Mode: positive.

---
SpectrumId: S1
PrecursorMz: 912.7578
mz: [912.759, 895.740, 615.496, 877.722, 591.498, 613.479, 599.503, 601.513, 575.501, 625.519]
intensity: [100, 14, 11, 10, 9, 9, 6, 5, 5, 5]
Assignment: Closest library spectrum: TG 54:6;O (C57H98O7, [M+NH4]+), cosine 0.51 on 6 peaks; too weak to name it. Precursor loses H2O + NH3 to 877.722. RT 555 s.

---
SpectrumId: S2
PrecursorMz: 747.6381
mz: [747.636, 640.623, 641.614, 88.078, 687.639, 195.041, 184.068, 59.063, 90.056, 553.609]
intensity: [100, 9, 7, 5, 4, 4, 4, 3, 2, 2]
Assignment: Tentative composition C42H88N2O6P+. This scan alone may not settle the call. RT 557 s.

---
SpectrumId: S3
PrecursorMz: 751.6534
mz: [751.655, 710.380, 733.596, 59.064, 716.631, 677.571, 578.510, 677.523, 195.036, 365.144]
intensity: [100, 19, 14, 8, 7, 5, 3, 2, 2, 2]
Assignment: Tentative composition C45H87N2O6+. This ion alone may not settle the call. RT 558 s.

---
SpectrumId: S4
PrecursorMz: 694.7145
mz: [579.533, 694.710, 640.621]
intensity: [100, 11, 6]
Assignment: Likely inorganic or metal-containing ion. (p = 0.80). RT 564 s.

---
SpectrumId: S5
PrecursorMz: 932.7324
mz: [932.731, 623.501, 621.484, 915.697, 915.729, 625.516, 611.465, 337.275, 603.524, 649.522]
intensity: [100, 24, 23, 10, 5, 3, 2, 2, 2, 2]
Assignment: Tentative composition C59H98NO7+. RT 565 s.

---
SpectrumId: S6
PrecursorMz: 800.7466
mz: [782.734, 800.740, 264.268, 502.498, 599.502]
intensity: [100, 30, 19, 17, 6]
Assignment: Tentative composition C52H98NO4+. This scan alone may not settle the call. RT 569 s.

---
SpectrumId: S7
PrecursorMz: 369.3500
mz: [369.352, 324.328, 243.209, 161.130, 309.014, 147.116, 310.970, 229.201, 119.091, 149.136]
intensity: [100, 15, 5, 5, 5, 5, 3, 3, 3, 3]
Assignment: Tentative composition C27H45+. RT 571 s.

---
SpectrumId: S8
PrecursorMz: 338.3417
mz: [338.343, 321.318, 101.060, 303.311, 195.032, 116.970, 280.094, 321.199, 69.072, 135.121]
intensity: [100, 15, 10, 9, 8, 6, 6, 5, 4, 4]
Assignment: Tentative composition C22H44NO+. RT 574 s.

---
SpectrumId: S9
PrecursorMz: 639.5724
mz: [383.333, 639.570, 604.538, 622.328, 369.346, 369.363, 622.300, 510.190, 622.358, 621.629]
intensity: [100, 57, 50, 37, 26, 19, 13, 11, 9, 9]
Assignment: Tentative composition C43H75O3+. This ion alone may not settle the call. RT 574 s.

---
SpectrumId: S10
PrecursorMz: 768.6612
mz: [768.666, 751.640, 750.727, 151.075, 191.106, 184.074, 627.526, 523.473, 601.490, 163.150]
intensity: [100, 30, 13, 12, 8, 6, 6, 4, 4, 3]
assignment: ["C53H86NO2+ (precursor)", "C53H83O2+ loss of NH3", null, "C9H11O2+", "C12H15O2+", null, null, "C36H61NO+•", "C41H63NO2+•", null]
Assignment: Likely formula C53H82O2 ([M+NH4]+, ion C53H86NO2+). Likely class: Prenol lipids. (p = 0.70). RT 574 s.
Structure candidates for C53H82O2 [M+NH4]+, most likely first: 30% plastochromanol 8, CC(C)=CCCC(C)=CCCC(C)=CCCC(C)=CCCC(C)=CCCC(C)=CCCC(C)=CCCC(C)=CCCC1(C)CCc2cc(O)c(C)c(C)c2O1; 17% plastoquinol-9, CC(C)=CCCC(C)=CCCC(C)=CCCC(C)=CCCC(C)=CCCC(C)=CCCC(C)=CCCC(C)=CCCC(C)=CCc1cc(O)c(C)c(C)c1O; 53% none of these

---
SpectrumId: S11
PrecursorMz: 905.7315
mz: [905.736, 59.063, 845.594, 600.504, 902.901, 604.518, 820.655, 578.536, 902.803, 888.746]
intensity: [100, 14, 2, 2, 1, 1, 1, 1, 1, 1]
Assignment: Tentative composition C57H97N2O6+. This ion alone may not settle the call. RT 576 s.

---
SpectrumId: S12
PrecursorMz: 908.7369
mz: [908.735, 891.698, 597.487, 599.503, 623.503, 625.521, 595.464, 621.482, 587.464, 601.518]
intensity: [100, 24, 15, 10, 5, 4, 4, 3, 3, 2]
assignment: ["C57H98NO7+ (precursor)", null, "C39H65O4+", "C39H67O4+", "C41H67O4+", "C41H69O4+", "C38H61NO4+•", null, null, "C39H69O4+"]
Assignment: Composition C57H98NO7+; not identified further. Likely class: Glycerolipids. (p = 0.98). RT 576 s.

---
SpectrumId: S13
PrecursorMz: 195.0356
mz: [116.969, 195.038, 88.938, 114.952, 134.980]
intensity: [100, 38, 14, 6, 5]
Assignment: Likely inorganic or metal-containing ion. (p = 0.80). RT 576 s.

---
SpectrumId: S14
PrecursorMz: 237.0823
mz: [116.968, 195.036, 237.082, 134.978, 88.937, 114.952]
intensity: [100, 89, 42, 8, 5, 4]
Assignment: Likely calcium adduct ion: CaC8H21O3S+. (p = 0.93). RT 577 s.

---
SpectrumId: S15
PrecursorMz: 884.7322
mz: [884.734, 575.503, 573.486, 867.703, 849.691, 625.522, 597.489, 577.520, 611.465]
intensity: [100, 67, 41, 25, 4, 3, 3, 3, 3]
assignment: ["C55H98NO7+ (precursor)", "C37H67O4+", "C37H65O4+", "C55H95O7+ loss of NH3", null, "C41H69O4+", "C39H65O4+", "C37H69O4+", "C39H63O5+"]
Assignment: Tentative composition C55H98NO7+. RT 578 s.

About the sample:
Sample origin: Homo sapiens
Treatment: before aromatase inhibitor therapy
Clinical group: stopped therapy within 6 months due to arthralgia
Method: positive mode
Time: baseline
Material: serum
Title: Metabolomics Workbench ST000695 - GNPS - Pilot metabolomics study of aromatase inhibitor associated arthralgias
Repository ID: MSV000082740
